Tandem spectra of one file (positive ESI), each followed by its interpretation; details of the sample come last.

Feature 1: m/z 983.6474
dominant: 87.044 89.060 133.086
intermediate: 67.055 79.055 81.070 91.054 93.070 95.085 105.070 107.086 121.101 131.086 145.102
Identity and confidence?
Tentative composition C48H96NaO18+. This ion alone may not settle the call. tR 464 s.
Fragment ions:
m/z 67.055 C5H7+
m/z 79.055 C6H7+
m/z 81.070 C6H9+
m/z 87.044 C4H7O2+
m/z 89.060 C4H9O2+
m/z 91.054 C7H7+
m/z 93.070 C7H9+
m/z 95.085 C7H11+
m/z 105.070 C8H9+
m/z 107.086 C8H11+
m/z 121.101 C9H13+
m/z 131.086 C10H11+
m/z 145.102 C11H13+

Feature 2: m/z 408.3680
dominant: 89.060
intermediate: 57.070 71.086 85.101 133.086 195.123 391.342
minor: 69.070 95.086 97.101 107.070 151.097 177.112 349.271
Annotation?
[M+NH4]+ of C22H46O5; a weak lead is 2-[2-[2-(2-tetradecoxyethoxy)ethoxy]ethoxy]ethanol, CCCCCCCCCCCCCCOCCOCCOCCOCCO or something close to it. Likely class: Organooxygen compounds. tR 462 s.
Chance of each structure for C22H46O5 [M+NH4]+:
2-[2-[2-(2-tetradecoxyethoxy)ethoxy]ethoxy]ethanol, CCCCCCCCCCCCCCOCCOCCOCCOCCO, p=0.69
other, p=0.31
Fragment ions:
m/z 57.070 C4H9+
m/z 69.070 C5H9+
m/z 71.086 C5H11+
m/z 85.101 C6H13+
m/z 95.086 C7H11+
m/z 97.101 C7H13+
m/z 107.070 C4H11O3+
m/z 151.097 C6H15O4+
m/z 195.123 C8H19O5+
m/z 391.342 C22H47O5+

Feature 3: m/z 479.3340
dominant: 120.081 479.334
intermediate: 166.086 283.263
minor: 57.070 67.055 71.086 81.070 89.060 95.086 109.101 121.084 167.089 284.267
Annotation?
Low-mass fragments fit 120.081 C8H10N+, 95.086 C7H11+, 89.060 C4H9O2+, 81.070 C6H9+, 71.086 C5H11+, 67.055 C5H7+, 57.070 C4H9+. tR 462 s.

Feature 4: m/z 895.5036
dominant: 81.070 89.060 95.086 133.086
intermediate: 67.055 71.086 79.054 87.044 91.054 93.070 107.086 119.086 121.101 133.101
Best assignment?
Low-mass fragments fit 121.101 C9H13+, 119.086 C9H11+, 107.086 C8H11+, 95.086 C7H11+, 93.070 C7H9+, 91.054 C7H7+, 89.060 C4H9O2+, 87.044 C4H7O2+, 81.070 C6H9+, 79.054 C6H7+, 71.086 C5H11+, 67.055 C5H7+. tR 462 s.

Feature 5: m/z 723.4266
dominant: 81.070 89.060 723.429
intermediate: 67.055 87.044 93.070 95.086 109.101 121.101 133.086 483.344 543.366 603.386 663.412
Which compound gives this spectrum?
Tentative formulas, best first: C34H63N2O14+ 0.26. Precursor loses C6H12O6 to 543.366. Low-mass fragments fit 121.101 C9H13+, 109.101 C8H13+, 95.086 C7H11+, 93.070 C7H9+, 89.060 C4H9O2+, 87.044 C4H7O2+, 81.070 C6H9+, 67.055 C5H7+. tR 462 s.

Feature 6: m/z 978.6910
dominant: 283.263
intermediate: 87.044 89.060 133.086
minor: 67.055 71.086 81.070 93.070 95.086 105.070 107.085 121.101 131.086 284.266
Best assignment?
Ion C48H100NO18+, likely [M+NH4]+ of C48H96O18; structure open. tR 464 s.
Chance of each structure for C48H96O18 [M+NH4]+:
CCCCCCCCCCCCCCCC(=O)OCCOCCOCCOCCOCCOCCOCCOCCOCCOCCOCCOCCOCCOCCOCCOCCO (in silico), p=0.21
other, p=0.79
Fragment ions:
m/z 67.055 C5H7+
m/z 71.086 C5H11+
m/z 81.070 C6H9+
m/z 87.044 C4H7O2+
m/z 89.060 C4H9O2+
m/z 93.070 C7H9+
m/z 95.086 C7H11+
m/z 105.070 C8H9+
m/z 107.085 C8H11+
m/z 121.101 C9H13+
m/z 131.086 C10H11+
m/z 283.263 C18H35O2+

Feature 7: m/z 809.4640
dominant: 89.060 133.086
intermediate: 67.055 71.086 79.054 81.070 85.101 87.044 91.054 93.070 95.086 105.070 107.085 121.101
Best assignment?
Low-mass fragments fit 121.101 C9H13+, 107.085 C8H11+, 105.070 C8H9+, 95.086 C7H11+, 93.070 C7H9+, 91.054 C7H7+, 89.060 C4H9O2+, 87.044 C4H7O2+, 85.101 C6H13+, 81.070 C6H9+, 79.054 C6H7+, 71.086 C5H11+, 67.055 C5H7+. tR 460 s.

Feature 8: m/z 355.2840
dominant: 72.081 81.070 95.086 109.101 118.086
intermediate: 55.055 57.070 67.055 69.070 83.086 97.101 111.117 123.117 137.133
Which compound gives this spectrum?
Tentative composition C21H39O4+. A better scan would help confirm this. tR 463 s.
Fragment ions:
m/z 55.055 C4H7+
m/z 57.070 C4H9+
m/z 67.055 C5H7+
m/z 69.070 C5H9+
m/z 81.070 C6H9+
m/z 83.086 C6H11+
m/z 95.086 C7H11+
m/z 97.101 C7H13+
m/z 109.101 C8H13+
m/z 111.117 C8H15+
m/z 123.117 C9H15+
m/z 137.133 C10H17+

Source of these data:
Sample origin: Homo sapiens
Acquired on: Q Exactive
Study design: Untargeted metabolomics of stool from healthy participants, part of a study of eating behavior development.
Clinical group: healthy
Method: C18 RP-UHPLC, Q Exactive, positive mode
Extract: ethanol-water (9:1)
Material: stool
Dataset: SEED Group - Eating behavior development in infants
Keywords: Metabolomics
